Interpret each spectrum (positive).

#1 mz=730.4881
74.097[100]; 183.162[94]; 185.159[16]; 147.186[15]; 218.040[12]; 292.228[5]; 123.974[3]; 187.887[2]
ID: Formula candidates: C42H68NO9+ (60% of fragment height). Fragments with one fitting formula: 74.097 C4H12N+. Retention time: 905 s.

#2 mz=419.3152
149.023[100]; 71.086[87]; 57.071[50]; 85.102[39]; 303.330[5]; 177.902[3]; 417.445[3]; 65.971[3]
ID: Fragments with one fitting formula: 149.023 C8H5O3+, 85.102 C6H13+, 71.086 C5H11+. Often a marker: 149.023 (phthalate); isomers are possible. Retention time: 905 s.

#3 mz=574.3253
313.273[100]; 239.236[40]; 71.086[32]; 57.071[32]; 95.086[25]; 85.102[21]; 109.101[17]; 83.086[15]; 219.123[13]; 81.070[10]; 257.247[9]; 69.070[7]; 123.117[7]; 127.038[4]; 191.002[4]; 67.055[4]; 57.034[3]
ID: The ion is C25H52NO11S+. Class: Glycerolipids. Retention time: 908 s.
Peak assignments: 57.071 C4H9+ | 69.070 C5H9+ | 71.086 C5H11+ | 81.070 C6H9+ | 83.086 C6H11+ | 85.102 C6H13+ | 95.086 C7H11+ | 109.101 C8H13+ | 123.117 C9H15+ | 127.038 C6H7O3+ | 191.002 C6H7O5S+ | 219.123 C10H19O5+

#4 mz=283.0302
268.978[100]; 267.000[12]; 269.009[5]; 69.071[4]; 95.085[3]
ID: Likely inorganic or metal-containing ion. A better scan would help confirm this. Retention time: 908 s.

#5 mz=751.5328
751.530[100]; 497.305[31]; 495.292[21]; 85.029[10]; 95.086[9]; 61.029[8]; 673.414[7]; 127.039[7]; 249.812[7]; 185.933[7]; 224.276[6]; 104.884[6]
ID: Fragments with one fitting formula: 127.039 C6H7O3+, 95.086 C7H11+, 85.029 C4H5O2+, 61.029 C2H5O2+. Retention time: 908 s.

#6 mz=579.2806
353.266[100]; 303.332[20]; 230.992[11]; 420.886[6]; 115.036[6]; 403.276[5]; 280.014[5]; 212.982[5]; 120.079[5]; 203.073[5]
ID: Best ion formula, uncertain: C25H48NaO11S+. Retention time: 909 s.

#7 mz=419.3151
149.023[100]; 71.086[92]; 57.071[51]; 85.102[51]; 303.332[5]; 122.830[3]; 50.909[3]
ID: Fragments with one fitting formula: 149.023 C8H5O3+, 85.102 C6H13+, 71.086 C5H11+. Often a marker: 149.023 (phthalate); isomers are possible. Retention time: 910 s.

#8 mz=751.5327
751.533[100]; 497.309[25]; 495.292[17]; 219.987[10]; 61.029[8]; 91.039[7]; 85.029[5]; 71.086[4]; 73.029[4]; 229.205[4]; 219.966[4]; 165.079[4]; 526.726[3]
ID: Fragments with one fitting formula: 91.039 C3H7O3+, 85.029 C4H5O2+, 73.029 C3H5O2+. Retention time: 914 s.

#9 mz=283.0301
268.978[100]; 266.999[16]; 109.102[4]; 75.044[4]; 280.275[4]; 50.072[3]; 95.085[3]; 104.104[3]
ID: Likely inorganic or metal-containing ion. A better scan would help confirm this. Retention time: 914 s.

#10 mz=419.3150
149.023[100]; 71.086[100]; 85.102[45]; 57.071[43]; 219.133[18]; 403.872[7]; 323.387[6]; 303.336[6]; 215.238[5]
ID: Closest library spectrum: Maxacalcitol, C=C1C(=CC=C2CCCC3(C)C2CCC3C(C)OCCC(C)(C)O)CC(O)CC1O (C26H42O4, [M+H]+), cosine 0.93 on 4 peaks; too weak to name it. Formula candidates: C26H43O4+ (57% of fragment height). Top candidate: [M+H]+ of C26H42O4. Assuming C26H43O4+: main product ions: 215.238 C14H31O+, 149.023 C8H5O3+, 85.102 C6H13+, 71.086 C5H11+, 57.071 C4H9+. Retention time: 915 s.

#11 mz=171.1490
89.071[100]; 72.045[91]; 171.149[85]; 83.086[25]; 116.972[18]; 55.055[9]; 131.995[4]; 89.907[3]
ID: Likely formula C9H18N2O ([M+H]+, ion C9H19N2O+). Retention time: 917 s.
Ranked candidates for C9H18N2O [M+H]+: 3-Cyclohexyl-1,1-dimethylurea, CN(C)C(=O)NC1CCCCC1, p=28% | something else, p=72%
Peak assignments: 55.055 C4H7+ (loss of C5H12N2O) | 72.045 C3H6NO+ (loss of C6H13N) | 83.086 C6H11+ (loss of C3H8N2O) | 89.071 C3H9N2O+ (loss of C6H10) | 171.149 C9H19N2O+ (precursor)

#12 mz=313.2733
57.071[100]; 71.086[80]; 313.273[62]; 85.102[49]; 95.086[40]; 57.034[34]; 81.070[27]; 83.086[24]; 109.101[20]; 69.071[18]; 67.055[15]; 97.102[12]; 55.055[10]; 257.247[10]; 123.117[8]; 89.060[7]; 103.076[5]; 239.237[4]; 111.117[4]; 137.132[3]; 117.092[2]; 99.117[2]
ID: Probably MG 16:0, C19H38O4, as [M+H-H2O]+. Retention time: 919 s.
Peak assignments: 55.055 C4H7+ | 57.034 C3H5O+ | 57.071 C4H9+ | 67.055 C5H7+ | 69.071 C5H9+ | 71.086 C5H11+ | 81.070 C6H9+ | 83.086 C6H11+ | 85.102 C6H13+ | 95.086 C7H11+ | 97.102 C7H13+ | 103.076 C5H11O2+ | 109.101 C8H13+ | 123.117 C9H15+ (loss of C10H22O3) | 257.247 C16H33O2+ (loss of C3H4O) | 313.273 C19H37O3+ (precursor)

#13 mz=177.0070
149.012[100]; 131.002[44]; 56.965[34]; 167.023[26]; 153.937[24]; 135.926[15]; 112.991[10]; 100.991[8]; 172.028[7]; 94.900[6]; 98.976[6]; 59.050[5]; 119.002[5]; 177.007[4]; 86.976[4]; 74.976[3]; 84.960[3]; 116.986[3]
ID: Probably not a sample metabolite as such: calcium adduct ion, CaC4H9O5+. Retention time: 921 s.

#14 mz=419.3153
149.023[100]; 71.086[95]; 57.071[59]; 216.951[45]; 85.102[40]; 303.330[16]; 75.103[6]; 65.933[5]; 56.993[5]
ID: Fragments with one fitting formula: 149.023 C8H5O3+, 85.102 C6H13+, 71.086 C5H11+. Often a marker: 149.023 (phthalate); isomers are possible. Retention time: 921 s.

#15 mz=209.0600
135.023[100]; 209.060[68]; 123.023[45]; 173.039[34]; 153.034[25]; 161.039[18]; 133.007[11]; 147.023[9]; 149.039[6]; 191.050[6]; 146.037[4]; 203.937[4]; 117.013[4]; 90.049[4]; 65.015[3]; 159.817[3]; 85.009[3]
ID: Formula candidates: C14H9O2+ (70% of fragment height). Precursor loses 2 H2O to 173.039. Retention time: 921 s.

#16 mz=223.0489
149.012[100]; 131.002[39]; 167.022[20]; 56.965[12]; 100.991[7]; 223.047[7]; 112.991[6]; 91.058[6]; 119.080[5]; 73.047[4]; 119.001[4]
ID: Probably not a sample metabolite as such: calcium adduct ion, CaC6H15O6+. Retention time: 922 s.

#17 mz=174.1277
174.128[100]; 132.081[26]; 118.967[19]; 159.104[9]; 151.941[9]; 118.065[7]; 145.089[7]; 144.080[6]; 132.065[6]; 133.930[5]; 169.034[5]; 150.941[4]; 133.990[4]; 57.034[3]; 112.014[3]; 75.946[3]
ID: The ion is C12H16N+. Retention time: 922 s.

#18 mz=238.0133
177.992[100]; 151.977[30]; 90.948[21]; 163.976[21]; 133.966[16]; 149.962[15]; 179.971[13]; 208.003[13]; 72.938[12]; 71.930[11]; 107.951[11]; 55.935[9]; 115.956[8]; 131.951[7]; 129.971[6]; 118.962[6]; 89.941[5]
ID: Likely inorganic or metal-containing ion. Retention time: 922 s.

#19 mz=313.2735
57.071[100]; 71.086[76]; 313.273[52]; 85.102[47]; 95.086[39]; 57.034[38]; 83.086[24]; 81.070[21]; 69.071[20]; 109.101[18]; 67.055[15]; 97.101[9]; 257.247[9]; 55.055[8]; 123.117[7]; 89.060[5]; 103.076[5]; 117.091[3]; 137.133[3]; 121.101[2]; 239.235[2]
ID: Probably MG 16:0, C19H38O4, as [M+H-H2O]+. Retention time: 924 s.
Peak assignments: 55.055 C4H7+ | 57.034 C3H5O+ | 57.071 C4H9+ | 67.055 C5H7+ | 69.071 C5H9+ | 71.086 C5H11+ | 81.070 C6H9+ | 83.086 C6H11+ | 85.102 C6H13+ | 95.086 C7H11+ | 97.101 C7H13+ | 103.076 C5H11O2+ | 109.101 C8H13+ | 123.117 C9H15+ (loss of C10H22O3) | 257.247 C16H33O2+ (loss of C3H4O) | 313.273 C19H37O3+ (precursor)

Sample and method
Organism: Synechococcus elongatus
Acquired on: Q Exactive HF
Preparation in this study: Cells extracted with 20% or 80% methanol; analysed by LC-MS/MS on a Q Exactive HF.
Run details: strain: PCC 7942; extract: 80% methanol; genotype: wild type
Dataset: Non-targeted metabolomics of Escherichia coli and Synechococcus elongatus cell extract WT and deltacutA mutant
Tags: CutA, PII-like
Repository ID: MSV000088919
